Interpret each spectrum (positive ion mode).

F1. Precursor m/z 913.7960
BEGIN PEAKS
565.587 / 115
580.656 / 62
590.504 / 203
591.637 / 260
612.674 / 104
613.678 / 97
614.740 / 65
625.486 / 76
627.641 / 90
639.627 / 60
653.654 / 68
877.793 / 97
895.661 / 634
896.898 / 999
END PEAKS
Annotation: Ion formula probably C57H105N2O6+. This ion alone may not settle the call. RT = 27.3 min

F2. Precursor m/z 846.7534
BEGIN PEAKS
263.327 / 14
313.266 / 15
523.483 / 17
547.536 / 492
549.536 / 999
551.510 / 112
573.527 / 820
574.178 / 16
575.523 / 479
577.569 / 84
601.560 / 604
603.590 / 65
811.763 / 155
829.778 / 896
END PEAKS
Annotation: Ion formula probably C53H100NO6+. This scan alone may not settle the call. RT = 27.3 min

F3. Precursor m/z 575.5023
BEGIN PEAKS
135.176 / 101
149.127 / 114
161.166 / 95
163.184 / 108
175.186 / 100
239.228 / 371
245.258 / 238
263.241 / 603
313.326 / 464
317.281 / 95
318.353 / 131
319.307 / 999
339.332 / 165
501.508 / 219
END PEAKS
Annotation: Composition C37H67O4+; not identified further. This scan alone may not settle the call. RT = 27.4 min

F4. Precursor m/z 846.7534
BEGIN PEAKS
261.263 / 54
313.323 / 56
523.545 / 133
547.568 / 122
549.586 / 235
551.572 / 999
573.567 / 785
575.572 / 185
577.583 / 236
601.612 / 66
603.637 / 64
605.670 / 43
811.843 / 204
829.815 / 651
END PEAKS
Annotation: Composition C53H100NO6+; not identified further. This scan alone may not settle the call. RT = 27.5 min

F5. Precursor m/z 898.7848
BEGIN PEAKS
261.196 / 12
339.363 / 16
549.542 / 25
551.627 / 14
575.578 / 165 C39H75O2+
577.560 / 188 C41H71N+•
597.560 / 91 C41H73O2+
599.578 / 280 C41H75O2+
601.567 / 234
603.598 / 290
625.569 / 145
627.586 / 23
863.827 / 87
881.860 / 999
END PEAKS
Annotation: Ion formula probably C57H104NO6+. This scan alone may not settle the call. RT = 27.6 min

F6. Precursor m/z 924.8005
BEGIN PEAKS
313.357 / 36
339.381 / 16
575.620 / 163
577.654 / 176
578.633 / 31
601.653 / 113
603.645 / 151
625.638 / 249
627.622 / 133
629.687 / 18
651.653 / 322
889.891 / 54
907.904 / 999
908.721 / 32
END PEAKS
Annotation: Composition C59H106NO6+; not identified further. This scan alone may not settle the call. RT = 27.6 min

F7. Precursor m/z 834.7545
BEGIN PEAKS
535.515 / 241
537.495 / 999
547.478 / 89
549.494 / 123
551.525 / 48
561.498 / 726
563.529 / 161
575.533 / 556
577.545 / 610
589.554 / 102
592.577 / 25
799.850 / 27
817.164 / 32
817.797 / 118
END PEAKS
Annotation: Ion formula probably C52H100NO6+. This scan alone may not settle the call. RT = 27.6 min

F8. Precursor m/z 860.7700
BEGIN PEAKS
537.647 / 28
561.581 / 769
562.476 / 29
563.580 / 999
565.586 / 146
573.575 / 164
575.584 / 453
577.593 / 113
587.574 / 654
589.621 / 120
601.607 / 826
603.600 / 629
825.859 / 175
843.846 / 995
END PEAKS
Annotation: Composition C54H102NO6+; not identified further. This scan alone may not settle the call. RT = 27.6 min

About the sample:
Acquired on: LTQ Velos ETD
This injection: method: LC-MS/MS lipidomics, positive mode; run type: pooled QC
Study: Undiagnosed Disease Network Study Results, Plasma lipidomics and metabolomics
